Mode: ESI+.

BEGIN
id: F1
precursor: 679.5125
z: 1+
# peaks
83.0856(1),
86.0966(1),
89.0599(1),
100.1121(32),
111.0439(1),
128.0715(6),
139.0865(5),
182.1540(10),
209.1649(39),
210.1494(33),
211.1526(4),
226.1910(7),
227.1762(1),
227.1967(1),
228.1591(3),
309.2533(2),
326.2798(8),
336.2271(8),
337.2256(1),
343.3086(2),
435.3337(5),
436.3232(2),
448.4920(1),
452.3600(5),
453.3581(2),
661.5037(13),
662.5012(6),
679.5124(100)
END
Ion C36H67N6O6+, likely [M+H]+ of C36H66N6O6; structure open. Likely class: Lactams. This scan alone may not settle the call. RT = 324 s.
Candidates for C36H66N6O6 [M+H]+, with the chance of each: 0.29 O=C1CCCCC(=O)NCCCCCCNC(=O)CCCCC(=O)NCCCCCCNC(=O)CCCCC(=O)NCCCCCCN1 | 0.71 other
Fragment ions: 100.1121: C6H14N+ | 128.0715: C6H10NO2+ | 139.0865: C7H11N2O+ | 182.1540: C11H20NO+ | 209.1649: C12H21N2O+ | 210.1494: C12H20NO2+ | 226.1910: C12H24N3O+ | 228.1591: C12H22NO3+ | 309.2533: C18H33N2O2+ | 326.2798: C18H36N3O2+ | 336.2271: C18H30N3O3+ | 435.3337: C24H43N4O3+ | 452.3600: C24H46N5O3+ | 661.5037: C36H65N6O5+ loss of H2O | 679.5124: C36H67N6O6+ precursor

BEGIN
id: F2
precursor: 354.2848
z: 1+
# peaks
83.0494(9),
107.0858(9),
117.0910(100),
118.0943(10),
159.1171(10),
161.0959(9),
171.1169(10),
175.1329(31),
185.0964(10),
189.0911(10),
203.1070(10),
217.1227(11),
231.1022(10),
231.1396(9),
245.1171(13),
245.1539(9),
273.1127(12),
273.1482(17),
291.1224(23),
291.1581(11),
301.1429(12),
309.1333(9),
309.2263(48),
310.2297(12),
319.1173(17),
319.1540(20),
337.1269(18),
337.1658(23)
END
Ion formula probably C17H40NO6+. This scan alone may not settle the call. RT = 324 s

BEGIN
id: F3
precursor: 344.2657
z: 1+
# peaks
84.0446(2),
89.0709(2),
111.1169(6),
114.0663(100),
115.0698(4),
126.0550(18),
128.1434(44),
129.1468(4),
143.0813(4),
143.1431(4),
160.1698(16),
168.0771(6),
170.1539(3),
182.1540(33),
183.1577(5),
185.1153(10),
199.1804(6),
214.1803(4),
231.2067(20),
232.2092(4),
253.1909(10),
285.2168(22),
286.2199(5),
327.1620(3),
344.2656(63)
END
Low-mass fragments fit 160.1698 C9H22NO+, 128.1434 C8H18N+, 111.1169 C8H15+. No formula scored well. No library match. RT = 325 s

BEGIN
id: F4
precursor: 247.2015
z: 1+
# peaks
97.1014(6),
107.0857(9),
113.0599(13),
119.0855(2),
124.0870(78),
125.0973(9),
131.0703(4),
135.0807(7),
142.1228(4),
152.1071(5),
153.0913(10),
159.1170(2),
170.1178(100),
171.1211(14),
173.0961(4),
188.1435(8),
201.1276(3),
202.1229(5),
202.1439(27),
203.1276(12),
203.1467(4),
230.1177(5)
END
Neutral losses: C2H7N to 202.1439. Low-mass fragments fit 97.1014 C7H13+. No formula scored well. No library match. RT = 327 s

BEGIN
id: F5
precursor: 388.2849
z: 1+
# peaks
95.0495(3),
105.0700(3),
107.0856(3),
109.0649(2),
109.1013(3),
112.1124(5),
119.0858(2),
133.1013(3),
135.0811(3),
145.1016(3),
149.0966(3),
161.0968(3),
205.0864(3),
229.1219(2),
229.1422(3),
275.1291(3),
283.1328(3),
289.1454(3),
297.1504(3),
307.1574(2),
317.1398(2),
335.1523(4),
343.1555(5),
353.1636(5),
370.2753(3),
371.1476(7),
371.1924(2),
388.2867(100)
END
Ion formula probably C24H38NO3+. RT = 327 s.
Fragment ions: 95.0495: C6H7O+ | 105.0700: C8H9+ | 107.0856: C8H11+ | 109.0649: C7H9O+ | 109.1013: C8H13+ | 112.1124: C7H14N+ | 119.0858: C9H11+ | 133.1013: C10H13+ | 135.0811: C9H11O+ | 145.1016: C11H13+ | 149.0966: C10H13O+ | 161.0968: C11H13O+ | 205.0864: C12H13O3+ | 229.1219: C15H17O2+ | 370.2753: C24H36NO2+ loss of H2O | 388.2867: C24H38NO3+ precursor

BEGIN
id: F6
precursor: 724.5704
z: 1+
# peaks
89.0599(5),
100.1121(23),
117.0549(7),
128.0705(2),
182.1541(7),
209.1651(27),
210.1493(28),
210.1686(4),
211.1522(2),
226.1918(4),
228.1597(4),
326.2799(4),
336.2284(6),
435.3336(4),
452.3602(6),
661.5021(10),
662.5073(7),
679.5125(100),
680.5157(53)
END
Neutral losses: C2H7N to 679.5125. Low-mass fragments fit 117.0549 C5H9O3+, 100.1121 C6H14N+, 89.0599 C4H9O2+. No formula scored well. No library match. RT = 328 s

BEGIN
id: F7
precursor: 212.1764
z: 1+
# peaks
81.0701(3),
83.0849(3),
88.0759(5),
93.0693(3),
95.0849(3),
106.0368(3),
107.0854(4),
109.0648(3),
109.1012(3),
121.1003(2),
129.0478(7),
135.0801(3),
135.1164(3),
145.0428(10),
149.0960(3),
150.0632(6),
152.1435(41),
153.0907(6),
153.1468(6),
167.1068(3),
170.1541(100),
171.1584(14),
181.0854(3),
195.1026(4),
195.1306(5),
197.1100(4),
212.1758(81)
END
Ion C11H22N3O+, likely [M+H]+ of C11H21N3O; structure open. This scan alone may not settle the call. RT = 329 s.
Fragment ions: 88.0759: C4H10NO+ | 152.1435: C10H18N+ loss of CH4N2O | 170.1541: C10H20NO+ loss of CH2N2 | 212.1758: C11H22N3O+ precursor

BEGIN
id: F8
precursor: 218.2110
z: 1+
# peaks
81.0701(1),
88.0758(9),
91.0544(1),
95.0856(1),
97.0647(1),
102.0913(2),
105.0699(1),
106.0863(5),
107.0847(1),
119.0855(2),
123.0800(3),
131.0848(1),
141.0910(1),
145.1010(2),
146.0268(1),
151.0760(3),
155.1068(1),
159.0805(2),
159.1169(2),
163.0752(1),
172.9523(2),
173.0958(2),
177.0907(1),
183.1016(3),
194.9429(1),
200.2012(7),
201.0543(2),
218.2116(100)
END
Ion formula C12H28NO2+; adduct and structure open. RT = 330 s

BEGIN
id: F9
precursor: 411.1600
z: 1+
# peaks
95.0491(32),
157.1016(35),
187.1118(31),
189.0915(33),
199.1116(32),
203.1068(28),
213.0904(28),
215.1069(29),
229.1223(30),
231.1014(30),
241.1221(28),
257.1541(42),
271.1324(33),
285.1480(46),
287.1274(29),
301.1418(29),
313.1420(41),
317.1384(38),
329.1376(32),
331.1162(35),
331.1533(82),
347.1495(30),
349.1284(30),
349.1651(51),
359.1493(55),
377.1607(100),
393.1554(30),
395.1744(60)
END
Reads as calcium adduct ion (CaC15H33NO7S+). RT = 332 s

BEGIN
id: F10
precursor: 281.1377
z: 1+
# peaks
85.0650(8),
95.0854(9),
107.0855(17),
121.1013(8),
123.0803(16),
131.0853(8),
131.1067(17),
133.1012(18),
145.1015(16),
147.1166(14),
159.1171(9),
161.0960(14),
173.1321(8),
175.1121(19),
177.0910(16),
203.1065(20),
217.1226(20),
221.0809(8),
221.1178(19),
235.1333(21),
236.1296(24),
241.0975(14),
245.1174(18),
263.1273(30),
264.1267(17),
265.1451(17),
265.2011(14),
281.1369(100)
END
Ion C15H21O5+, likely [M+H]+ of C15H20O5; structure open. RT = 333 s.
Fragment ions: 85.0650: C5H9O+ | 95.0854: C7H11+ | 107.0855: C8H11+ | 121.1013: C9H13+ | 123.0803: C8H11O+ | 131.0853: C10H11+ | 131.1067: C7H15O2+ | 133.1012: C10H13+ | 145.1015: C11H13+ | 147.1166: C11H15+ | 159.1171: C12H15+ | 161.0960: C11H13O+ | 173.1321: C13H17+ | 175.1121: C12H15O+ | 177.0910: C11H13O2+ | 203.1065: C13H15O2+ loss of C2H6O3 | 217.1226: C14H17O2+ loss of CH2O2 + H2O | 221.0809: C12H13O4+ loss of C3H8O | 221.1178: C13H17O3+ loss of C2H4O2 | 235.1333: C14H19O3+ loss of CH2O2 | 245.1174: C15H17O3+ loss of 2 H2O | 263.1273: C15H19O4+ loss of H2O | 281.1369: C15H21O5+ precursor

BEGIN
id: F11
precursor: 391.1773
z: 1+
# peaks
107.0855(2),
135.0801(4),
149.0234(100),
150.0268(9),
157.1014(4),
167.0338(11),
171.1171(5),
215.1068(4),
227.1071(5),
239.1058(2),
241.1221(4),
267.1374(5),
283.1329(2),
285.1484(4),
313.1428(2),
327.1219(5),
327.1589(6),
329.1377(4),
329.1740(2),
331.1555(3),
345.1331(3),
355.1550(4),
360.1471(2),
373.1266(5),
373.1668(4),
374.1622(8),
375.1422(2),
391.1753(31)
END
Ion C21H27O7+, likely [M+H]+ of C21H26O7; structure open. RT = 334 s.
Candidates for C21H26O7 [M+H]+, with the chance of each: 0.12 Salvinorin B, COC(=O)C1CC(O)C(=O)C2C1(C)CCC1C(=O)OC(c3ccoc3)CC12C | 0.10 C=C1CC23CC1(O)CCC2C12C=COC(O1)C(C)(C(=O)OC)C2C3C(=O)OC | 0.06 CCOC(=O)C1CC(O)CC2C1C1CC3(OC(c4ccoc4)CC23C)C(=O)O1 | 0.72 other
Fragment ions: 149.0234: C8H5O3+ | 157.1014: C12H13+ | 167.0338: C8H7O4+ | 171.1171: C13H15+ | 227.1071: C15H15O2+ | 241.1221: C16H17O2+ | 267.1374: C18H19O2+ | 285.1484: C18H21O3+ | 327.1219: C19H19O5+ loss of C2H8O2 | 327.1589: C20H23O4+ loss of CH2O2 + H2O | 329.1377: C19H21O5+ loss of C2H6O2 | 355.1550: C21H23O5+ loss of 2 H2O | 373.1668: C21H25O6+ loss of H2O | 391.1753: C21H27O7+ precursor

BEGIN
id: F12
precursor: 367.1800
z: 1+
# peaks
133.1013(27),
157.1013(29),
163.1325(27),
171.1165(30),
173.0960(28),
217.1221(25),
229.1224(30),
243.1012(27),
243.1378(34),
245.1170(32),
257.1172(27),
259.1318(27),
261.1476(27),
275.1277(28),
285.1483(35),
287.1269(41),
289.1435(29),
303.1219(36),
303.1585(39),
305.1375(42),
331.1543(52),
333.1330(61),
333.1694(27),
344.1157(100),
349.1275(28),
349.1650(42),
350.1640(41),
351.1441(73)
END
Reads as metal adduct ion. RT = 334 s

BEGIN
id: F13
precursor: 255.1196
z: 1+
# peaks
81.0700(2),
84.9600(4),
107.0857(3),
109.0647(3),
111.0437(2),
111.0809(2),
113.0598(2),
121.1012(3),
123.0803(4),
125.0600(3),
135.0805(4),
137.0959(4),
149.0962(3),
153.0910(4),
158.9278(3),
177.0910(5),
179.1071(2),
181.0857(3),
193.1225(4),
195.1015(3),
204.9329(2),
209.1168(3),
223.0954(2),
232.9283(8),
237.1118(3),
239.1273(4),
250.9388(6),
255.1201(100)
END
Ion formula probably C11H20NaO5+. This scan alone may not settle the call. RT = 335 s.
Fragment ions: 81.0700: C6H9+ | 107.0857: C8H11+ | 109.0647: C7H9O+ | 111.0437: C6H7O2+ | 111.0809: C7H11O+ | 113.0598: C6H9O2+ | 121.1012: C9H13+ | 123.0803: C8H11O+ | 125.0600: C7H9O2+ | 135.0805: C9H11O+ | 137.0959: C9H13O+ | 149.0962: C10H13O+ | 153.0910: C9H13O2+ | 177.0910: C11H13O2+ loss of H7NaO3 | 179.1071: C11H15O2+ loss of H5NaO3 | 181.0857: C10H13O3+ loss of CH7NaO2 | 195.1015: C11H15O3+ loss of H5NaO2 | 223.0954: C10H16NaO4+ loss of CH4O | 255.1201: C11H20NaO5+ precursor

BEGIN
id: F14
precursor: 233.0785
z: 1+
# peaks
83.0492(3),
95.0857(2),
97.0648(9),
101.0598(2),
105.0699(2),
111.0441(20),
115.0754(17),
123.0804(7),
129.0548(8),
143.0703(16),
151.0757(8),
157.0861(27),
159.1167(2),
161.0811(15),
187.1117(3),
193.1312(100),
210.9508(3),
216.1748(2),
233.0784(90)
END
Ion formula probably C11H14NaO4+. This scan alone may not settle the call. RT = 335 s

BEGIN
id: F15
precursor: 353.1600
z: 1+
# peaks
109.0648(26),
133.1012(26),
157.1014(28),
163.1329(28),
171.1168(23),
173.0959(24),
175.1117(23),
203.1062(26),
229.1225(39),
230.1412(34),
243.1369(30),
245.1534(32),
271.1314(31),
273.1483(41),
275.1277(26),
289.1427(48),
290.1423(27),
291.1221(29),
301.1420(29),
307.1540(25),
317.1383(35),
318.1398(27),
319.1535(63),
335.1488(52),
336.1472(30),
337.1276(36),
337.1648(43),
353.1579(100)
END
Reads as calcium adduct ion (CaC12H29N2O7+). RT = 335 s

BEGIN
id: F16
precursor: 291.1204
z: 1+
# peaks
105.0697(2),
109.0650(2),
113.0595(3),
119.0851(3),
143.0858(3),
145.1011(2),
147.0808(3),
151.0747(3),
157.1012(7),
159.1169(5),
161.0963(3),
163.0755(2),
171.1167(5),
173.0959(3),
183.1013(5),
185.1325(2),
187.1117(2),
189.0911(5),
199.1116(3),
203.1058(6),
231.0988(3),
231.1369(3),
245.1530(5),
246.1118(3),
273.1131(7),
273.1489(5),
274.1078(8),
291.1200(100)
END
Ion formula probably C14H20NaO5+. RT = 336 s.
Fragment ions: 105.0697: C8H9+ | 109.0650: C7H9O+ | 113.0595: C6H9O2+ | 119.0851: C9H11+ | 143.0858: C11H11+ | 145.1011: C11H13+ | 147.0808: C10H11O+ | 151.0747: C9H11O2+ | 157.1012: C12H13+ | 159.1169: C12H15+ | 161.0963: C11H13O+ | 163.0755: C10H11O2+ | 171.1167: C13H15+ | 173.0959: C12H13O+ | 183.1013: C10H15O3+ | 187.1117: C13H15O+ | 189.0911: C12H13O2+ | 199.1116: C14H15O+ loss of H5NaO4 | 203.1058: C13H15O2+ loss of CH5NaO3 | 231.0988: C12H16NaO3+ loss of C2H4O2 | 291.1200: C14H20NaO5+ precursor

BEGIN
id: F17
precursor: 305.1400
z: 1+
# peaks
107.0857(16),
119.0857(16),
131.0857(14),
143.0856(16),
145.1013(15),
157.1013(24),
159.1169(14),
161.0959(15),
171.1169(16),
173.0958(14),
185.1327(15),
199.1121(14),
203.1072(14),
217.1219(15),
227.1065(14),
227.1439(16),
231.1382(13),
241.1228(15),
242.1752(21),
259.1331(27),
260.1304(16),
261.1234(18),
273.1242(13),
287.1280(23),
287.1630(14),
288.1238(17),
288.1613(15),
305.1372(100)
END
Ion formula probably C17H21O5+. This scan alone may not settle the call. RT = 337 s.
Fragment ions: 107.0857: C8H11+ | 119.0857: C9H11+ | 131.0857: C10H11+ | 143.0856: C11H11+ | 145.1013: C11H13+ | 157.1013: C12H13+ | 159.1169: C12H15+ | 161.0959: C11H13O+ | 171.1169: C13H15+ | 173.0958: C12H13O+ | 185.1327: C14H17+ | 199.1121: C14H15O+ | 203.1072: C13H15O2+ | 217.1219: C14H17O2+ loss of C3H4O3 | 227.1065: C15H15O2+ loss of C2H6O3 | 227.1439: C16H19O+ loss of CH2O4 | 231.1382: C15H19O2+ loss of C2H2O3 | 241.1228: C16H17O2+ loss of CH2O2 + H2O | 259.1331: C16H19O3+ loss of CH2O2 | 287.1280: C17H19O4+ loss of H2O | 305.1372: C17H21O5+ precursor

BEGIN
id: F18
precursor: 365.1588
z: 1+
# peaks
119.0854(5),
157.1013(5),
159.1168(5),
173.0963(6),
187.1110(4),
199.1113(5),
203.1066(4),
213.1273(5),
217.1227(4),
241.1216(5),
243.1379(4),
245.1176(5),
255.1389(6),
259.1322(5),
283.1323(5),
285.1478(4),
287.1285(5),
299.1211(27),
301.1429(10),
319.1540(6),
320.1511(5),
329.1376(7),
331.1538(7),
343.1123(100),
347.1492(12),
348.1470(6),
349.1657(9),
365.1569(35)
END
Ion C19H25O7+, likely [M+H]+ of C19H24O7; structure open. Much of the strong signal is not assigned to this ion. RT = 340 s

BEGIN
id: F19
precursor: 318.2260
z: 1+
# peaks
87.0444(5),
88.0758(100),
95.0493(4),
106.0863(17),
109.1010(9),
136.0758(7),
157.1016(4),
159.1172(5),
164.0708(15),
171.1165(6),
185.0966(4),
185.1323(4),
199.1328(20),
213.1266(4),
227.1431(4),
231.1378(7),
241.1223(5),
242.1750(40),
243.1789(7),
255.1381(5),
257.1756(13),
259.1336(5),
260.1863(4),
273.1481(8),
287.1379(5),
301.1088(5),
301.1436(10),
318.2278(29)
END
Low-mass fragments fit 171.1165 C13H15+, 109.1010 C8H13+, 106.0863 C4H12NO2+, 88.0758 C4H10NO+. Candidate ion formulas, none certain: C16H32NO5+ 0.22. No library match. RT = 340 s

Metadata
Source given for the study: environmental samples
Mass spectrometer: Q Exactive
Preparation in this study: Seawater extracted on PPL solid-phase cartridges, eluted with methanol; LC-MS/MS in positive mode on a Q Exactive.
Sample: material: seawater dissolved organic matter; extract: PPL solid-phase extraction; method: positive mode
Data set: Marine DOM Hawaii K-Bay Survey
